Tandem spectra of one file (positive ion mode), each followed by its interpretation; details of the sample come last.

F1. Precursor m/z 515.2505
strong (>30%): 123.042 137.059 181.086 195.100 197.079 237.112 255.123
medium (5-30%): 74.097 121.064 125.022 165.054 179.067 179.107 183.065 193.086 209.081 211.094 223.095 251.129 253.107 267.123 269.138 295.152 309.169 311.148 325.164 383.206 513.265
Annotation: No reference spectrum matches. No confident formula. Losses from the precursor: C5H8O4 to 383.206. By mass alone: 74.097 C4H12N+. Eluted at 11.5 min.

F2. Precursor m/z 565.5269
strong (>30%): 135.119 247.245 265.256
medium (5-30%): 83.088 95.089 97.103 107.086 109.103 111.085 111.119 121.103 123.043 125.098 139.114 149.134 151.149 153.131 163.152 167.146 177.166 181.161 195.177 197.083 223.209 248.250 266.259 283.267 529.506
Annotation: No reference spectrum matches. No confident formula. Losses from the precursor: 2 H2O to 529.506. By mass alone: 151.149 C11H19+, 107.086 C8H11+. Eluted at 8.4 min.

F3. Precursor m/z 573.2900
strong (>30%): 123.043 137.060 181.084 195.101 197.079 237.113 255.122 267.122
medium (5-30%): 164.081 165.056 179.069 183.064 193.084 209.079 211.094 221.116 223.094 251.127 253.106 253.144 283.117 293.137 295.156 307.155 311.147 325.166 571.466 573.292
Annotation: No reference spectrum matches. Tentative formulas, best first: C26H46NaO12+ 0.09. Eluted at 11.6 min.

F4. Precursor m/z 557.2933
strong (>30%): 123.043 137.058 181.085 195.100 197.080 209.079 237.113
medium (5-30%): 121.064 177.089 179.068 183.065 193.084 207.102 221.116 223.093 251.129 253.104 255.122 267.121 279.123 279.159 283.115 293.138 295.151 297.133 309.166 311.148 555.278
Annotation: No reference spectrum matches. Tentative formulas, best first: C26H46NaO11+ 0.15. Eluted at 11.6 min.

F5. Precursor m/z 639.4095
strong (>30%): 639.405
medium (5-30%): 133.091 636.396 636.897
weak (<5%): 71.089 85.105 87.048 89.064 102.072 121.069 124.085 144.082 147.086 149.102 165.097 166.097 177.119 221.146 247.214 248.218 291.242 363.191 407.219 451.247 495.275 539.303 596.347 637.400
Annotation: Tentative composition C33H60NaO10+. A better scan would help confirm this. Eluted at 6.9 min.

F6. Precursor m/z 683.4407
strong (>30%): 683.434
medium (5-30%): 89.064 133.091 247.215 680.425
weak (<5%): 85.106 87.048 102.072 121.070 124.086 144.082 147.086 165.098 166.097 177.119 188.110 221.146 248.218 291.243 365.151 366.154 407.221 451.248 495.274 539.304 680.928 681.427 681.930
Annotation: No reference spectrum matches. No confident formula. By mass alone: 166.097 C8H12N3O+, 124.086 C6H10N3+. Eluted at 6.9 min.

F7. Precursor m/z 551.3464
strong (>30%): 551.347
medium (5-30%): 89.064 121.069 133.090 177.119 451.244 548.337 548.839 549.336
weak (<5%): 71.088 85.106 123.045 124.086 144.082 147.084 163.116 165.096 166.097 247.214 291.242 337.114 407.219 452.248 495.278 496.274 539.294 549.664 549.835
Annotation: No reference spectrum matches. No confident formula. By mass alone: 166.097 C8H12N3O+, 144.082 C10H10N+. Eluted at 7.0 min.

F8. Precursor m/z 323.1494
strong (>30%): 323.149 [C17H23O6+ (precursor)]
medium (5-30%): 95.086 [C7H11+] 111.083 121.064 165.053 [C9H9O3+] 183.064 [C9H11O4+] 191.070 [C11H11O3+] 193.085 209.081 [C11H13O4+] 235.131 251.128 [C14H19O4+] 263.165 265.105 [C14H17O5+] 267.122 [C14H19O5+] 321.130 321.170 321.241
weak (<5%): 121.102 [C9H13+] 123.042
Annotation: Tentative composition C17H23O6+. A better scan would help confirm this. Eluted at 10.8 min.

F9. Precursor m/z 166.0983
strong (>30%): 124.088 [C6H10N3+]
medium (5-30%): 83.062 107.061 [C6H7N2+] 120.081 123.079 123.092 [C7H11N2+] 125.090 136.087 [C7H10N3+] 148.087 [C8H10N3+] 164.117
weak (<5%): 149.077
Annotation: C8H12N3O+; most likely C8H11N3O as [M+H]+. No structure assigned. Eluted at 12.1 min.

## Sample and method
Species: Homo sapiens
Instrument: maXis
Run details: clinical group: preterm infant; material: infant stool; method: C18 RP-UHPLC, positive mode, Bruker maXis
Dataset: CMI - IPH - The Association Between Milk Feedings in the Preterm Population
